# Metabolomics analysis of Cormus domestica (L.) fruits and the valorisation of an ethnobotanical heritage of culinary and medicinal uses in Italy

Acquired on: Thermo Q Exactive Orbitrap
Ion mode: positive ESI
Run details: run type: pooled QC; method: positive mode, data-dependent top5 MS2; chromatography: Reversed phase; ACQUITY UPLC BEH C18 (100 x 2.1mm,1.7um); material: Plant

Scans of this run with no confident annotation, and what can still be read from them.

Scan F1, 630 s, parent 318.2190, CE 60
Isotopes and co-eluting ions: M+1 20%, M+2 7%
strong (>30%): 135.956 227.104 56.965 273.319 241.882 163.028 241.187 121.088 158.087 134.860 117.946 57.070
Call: Ion formula C18H33KNO+; adduct and structure open. Another ion of the same compound would help confirm this. Much of the strong signal is not assigned to this ion.

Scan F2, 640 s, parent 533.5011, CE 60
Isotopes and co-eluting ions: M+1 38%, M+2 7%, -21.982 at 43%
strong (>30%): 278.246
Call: Ion formula C32H66N2NaO2+; adduct and structure open. Another ion of the same compound would help confirm this.
Assigned peaks: 278.246 C16H33NNaO+

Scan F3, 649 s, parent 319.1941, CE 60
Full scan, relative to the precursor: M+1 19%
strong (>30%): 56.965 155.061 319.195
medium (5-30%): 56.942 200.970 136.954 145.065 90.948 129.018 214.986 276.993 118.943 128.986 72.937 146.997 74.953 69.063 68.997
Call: Probably not a sample metabolite as such: calcium adduct ion, CaC18H31O2+. A better scan would help confirm this.

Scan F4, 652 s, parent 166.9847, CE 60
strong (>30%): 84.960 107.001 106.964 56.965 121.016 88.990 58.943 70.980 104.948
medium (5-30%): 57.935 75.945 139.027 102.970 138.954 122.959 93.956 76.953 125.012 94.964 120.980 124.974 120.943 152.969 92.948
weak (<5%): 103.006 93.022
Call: Reads as inorganic or metal-containing ion. The spectrum may be mixed.

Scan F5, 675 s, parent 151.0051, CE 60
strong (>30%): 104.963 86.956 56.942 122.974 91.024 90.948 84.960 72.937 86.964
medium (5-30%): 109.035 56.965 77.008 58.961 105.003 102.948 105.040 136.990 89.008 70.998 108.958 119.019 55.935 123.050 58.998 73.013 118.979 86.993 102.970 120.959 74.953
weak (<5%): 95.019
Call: Reads as inorganic or metal-containing ion. The spectrum may be mixed.

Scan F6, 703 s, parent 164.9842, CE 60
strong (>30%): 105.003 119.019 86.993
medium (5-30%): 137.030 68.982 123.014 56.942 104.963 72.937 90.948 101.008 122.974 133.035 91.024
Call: Reads as inorganic or metal-containing ion. The spectrum may be mixed.

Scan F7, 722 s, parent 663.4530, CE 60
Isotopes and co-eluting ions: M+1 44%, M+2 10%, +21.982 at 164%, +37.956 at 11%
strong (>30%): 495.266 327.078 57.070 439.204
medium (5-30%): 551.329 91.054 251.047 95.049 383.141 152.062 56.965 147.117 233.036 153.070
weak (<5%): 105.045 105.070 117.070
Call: Ranked ion formulas (unconfirmed): C42H64O4P+ (score 0.63, explains 86%). Top candidate: [M+H]+ of C42H63O4P. If C42H64O4P+: main product ions: 551.329 C34H48O4P+, 495.266 C30H40O4P+, 439.204 C26H32O4P+, 383.141 C22H24O4P+, 327.078 C18H16O4P+, 251.047 C12H12O4P+, 233.036 C12H10O3P+, 153.070 C12H9+, 147.117 C11H15+, 117.070 C9H9+, 105.070 C8H9+, 95.049 C6H7O+, 91.054 C7H7+, 57.070 C4H9+.

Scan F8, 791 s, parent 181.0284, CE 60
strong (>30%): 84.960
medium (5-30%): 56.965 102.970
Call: Reads as inorganic or metal-containing ion. The spectrum may be mixed.

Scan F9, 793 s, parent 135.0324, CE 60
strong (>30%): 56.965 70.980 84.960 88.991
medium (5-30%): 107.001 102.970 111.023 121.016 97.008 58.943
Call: Precursor loses C2H6O to 88.991. The spectrum may be mixed.

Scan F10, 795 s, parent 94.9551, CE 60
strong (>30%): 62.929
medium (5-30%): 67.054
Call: Precursor loses CH4O to 62.929.

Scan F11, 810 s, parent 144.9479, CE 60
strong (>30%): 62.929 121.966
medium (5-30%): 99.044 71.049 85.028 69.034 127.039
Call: No annotation. The spectrum may be mixed.

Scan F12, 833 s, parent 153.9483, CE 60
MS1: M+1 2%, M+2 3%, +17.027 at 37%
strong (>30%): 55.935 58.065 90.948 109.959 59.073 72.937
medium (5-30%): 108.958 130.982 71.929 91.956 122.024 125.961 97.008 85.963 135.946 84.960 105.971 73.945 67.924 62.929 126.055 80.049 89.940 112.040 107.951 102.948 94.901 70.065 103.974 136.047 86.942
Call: Reads as inorganic or metal-containing ion.

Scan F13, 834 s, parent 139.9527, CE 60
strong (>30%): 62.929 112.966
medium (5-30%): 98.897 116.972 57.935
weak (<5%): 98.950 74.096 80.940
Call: Reads as inorganic or metal-containing ion.

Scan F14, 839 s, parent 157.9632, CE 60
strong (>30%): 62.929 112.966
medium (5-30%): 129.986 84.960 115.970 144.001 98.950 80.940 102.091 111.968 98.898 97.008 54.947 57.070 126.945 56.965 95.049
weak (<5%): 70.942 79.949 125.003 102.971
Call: Reads as inorganic or metal-containing ion. The spectrum may be mixed.

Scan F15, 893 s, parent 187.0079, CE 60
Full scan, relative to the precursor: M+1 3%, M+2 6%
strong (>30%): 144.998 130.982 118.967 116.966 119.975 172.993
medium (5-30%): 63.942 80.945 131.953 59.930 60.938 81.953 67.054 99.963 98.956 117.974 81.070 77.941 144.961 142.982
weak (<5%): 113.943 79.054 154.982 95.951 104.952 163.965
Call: Reads as inorganic or metal-containing ion.

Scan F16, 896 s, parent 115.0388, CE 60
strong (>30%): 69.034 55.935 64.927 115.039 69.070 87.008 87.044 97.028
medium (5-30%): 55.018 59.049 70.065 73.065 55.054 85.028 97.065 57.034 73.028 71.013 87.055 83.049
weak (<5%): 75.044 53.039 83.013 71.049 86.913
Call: Precursor loses H2O to 97.028, CO to 87.044, C2H4 to 87.008, CH2O2 to 69.034. Low-mass fragments fit 97.028 C5H5O2+, 87.044 C4H7O2+, 87.008 C3H3O3+, 85.028 C4H5O2+, 83.049 C5H7O+, 73.028 C3H5O2+, 71.013 C3H3O2+, 69.034 C4H5O+, 59.049 C3H7O+, 57.034 C3H5O+, 55.054 C4H7+, 55.018 C3H3O+. The spectrum may be mixed.
